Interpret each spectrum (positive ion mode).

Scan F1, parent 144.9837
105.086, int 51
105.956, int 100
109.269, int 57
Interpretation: Ion formula probably C5H2N2NaS+. This scan alone may not settle the call. Much of the strong signal is not assigned to this ion. RT = 13.4 min Collision energy 20.

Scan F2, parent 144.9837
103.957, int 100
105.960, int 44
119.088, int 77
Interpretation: Ion formula probably C5H2N2NaS+. This scan alone may not settle the call. Much of the strong signal is not assigned to this ion. RT = 13.4 min Collision energy 20.

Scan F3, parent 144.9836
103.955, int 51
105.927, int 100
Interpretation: Ion formula probably C5H2N2NaS+. This scan alone may not settle the call. Much of the strong signal is not assigned to this ion. RT = 13.4 min Collision energy 20.

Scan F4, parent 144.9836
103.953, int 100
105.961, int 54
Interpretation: Ion formula probably C5H2N2NaS+. This scan alone may not settle the call. Much of the strong signal is not assigned to this ion. RT = 13.4 min Collision energy 20.

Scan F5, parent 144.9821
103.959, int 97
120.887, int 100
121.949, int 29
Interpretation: Ion formula probably C5H2N2NaS+. This scan alone may not settle the call. Much of the strong signal is not assigned to this ion. RT = 13.4 min Collision energy 20.

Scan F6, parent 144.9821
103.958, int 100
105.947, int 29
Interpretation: Likely inorganic or metal-containing ion. (p = 0.80). RT = 13.4 min Collision energy 20.

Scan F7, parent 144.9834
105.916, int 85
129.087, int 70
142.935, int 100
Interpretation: Ion formula probably C5H2N2NaS+. This scan alone may not settle the call. Much of the strong signal is not assigned to this ion. RT = 13.4 min Collision energy 20.

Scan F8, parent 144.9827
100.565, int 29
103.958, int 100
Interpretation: Ion formula probably C5H2N2NaS+. This scan alone may not settle the call. Much of the strong signal is not assigned to this ion. RT = 13.5 min Collision energy 20.

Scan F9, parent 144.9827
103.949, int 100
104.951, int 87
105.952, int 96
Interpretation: Ion formula probably C5H2N2NaS+. This scan alone may not settle the call. Much of the strong signal is not assigned to this ion. RT = 13.5 min Collision energy 20.

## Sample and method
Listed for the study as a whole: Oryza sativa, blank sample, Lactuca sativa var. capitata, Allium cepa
Instrument: Waters Xevo G2 Q-Tof
Sample metadata: tissue: caryopsis; organism: Oryza rufipogon; biomaterial provider: National BioResource Project; strain: W1866
Data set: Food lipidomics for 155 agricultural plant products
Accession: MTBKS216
